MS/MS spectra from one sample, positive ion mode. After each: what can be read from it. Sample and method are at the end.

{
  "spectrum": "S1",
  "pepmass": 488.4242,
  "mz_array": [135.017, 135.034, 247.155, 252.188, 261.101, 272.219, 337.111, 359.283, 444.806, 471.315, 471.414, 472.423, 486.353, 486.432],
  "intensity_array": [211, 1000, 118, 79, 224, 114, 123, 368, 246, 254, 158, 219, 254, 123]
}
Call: Tentative composition C28H58NO5+. Another ion of the same compound would help confirm this. Much of the strong signal is not assigned to this ion. Observed at 9.5 min.

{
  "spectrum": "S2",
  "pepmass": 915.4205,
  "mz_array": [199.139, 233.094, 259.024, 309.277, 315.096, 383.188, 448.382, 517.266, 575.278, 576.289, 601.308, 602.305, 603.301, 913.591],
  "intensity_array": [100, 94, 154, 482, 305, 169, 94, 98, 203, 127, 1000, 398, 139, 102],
  "annotation": ["", "", "C13H7O6+", "C20H37O2+", "C10H19O11+", "", "", "C25H41O11+", "", "", "C26H49O15+", "", "C29H47O13+", ""]
}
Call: Tentative composition C44H67O20+. Estimated probability 0.60. Observed at 7.5 min.

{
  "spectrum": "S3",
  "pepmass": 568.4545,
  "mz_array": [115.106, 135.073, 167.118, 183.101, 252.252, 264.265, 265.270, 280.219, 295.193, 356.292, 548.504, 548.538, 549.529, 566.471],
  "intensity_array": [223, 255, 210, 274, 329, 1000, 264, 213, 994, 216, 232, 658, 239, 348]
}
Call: Tentative composition C33H62NO6+. Another ion of the same compound would help confirm this. Much of the strong signal is not assigned to this ion. Observed at 8.8 min.

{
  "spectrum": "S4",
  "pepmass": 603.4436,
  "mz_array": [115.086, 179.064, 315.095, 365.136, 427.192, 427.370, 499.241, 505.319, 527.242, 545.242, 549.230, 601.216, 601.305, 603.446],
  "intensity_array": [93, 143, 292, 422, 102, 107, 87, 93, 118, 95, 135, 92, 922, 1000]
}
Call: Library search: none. No confident formula. Fragments with one fitting formula: 115.086 C5H11N2O+. Observed at 7.6 min.

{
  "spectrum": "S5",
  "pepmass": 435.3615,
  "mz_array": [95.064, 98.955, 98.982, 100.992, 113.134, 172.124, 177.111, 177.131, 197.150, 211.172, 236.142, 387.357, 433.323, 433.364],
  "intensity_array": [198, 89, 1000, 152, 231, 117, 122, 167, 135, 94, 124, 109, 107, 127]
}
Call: Tentative composition C24H52O4P+. This scan alone may not settle the call. Much of the strong signal is not assigned to this ion. Observed at 9.0 min.

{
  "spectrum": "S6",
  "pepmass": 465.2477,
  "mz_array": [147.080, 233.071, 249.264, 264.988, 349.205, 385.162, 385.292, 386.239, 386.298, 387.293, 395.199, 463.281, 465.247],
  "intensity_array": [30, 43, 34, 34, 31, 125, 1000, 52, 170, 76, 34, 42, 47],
  "annotation": ["", "", "", "", "", "", "C20H42NaO5+", "", "", "", "", "", "C20H42NaO8S+ precursor"]
}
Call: [M+Na]+ of C20H42O8S; a weak lead is CCCCCCCCCCCCOCCOCCOCCOCCOS(=O)(=O)O or something close to it. Another ion of the same compound would help confirm this. Estimated probability 0.52. Observed at 5.9 min.

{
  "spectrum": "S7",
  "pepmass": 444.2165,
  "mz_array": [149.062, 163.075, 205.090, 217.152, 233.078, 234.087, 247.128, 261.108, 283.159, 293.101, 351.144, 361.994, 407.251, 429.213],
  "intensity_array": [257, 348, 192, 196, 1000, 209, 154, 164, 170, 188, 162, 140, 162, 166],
  "annotation": ["", "C10H11O2+", "C9H17O3S+", "", "", "C11H17KNO2+", "", "C10H22KO5+", "C12H27O5S+", "", "", "", "", ""]
}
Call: Tentative composition C20H39KNO5S+. Another ion of the same compound would help confirm this. Estimated probability 0.60. Observed at 4.5 min.

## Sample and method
Sample origin: Homo sapiens
Acquired on: maXis
Preparation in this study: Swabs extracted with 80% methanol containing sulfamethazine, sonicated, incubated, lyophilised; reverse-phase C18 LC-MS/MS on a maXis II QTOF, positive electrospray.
Sample metadata: method: reverse phase C18, positive ESI, maXis II; treatment: decomposition of donor body outdoors; clinical group: deceased; extract: 80% methanol; material: skin swab
Data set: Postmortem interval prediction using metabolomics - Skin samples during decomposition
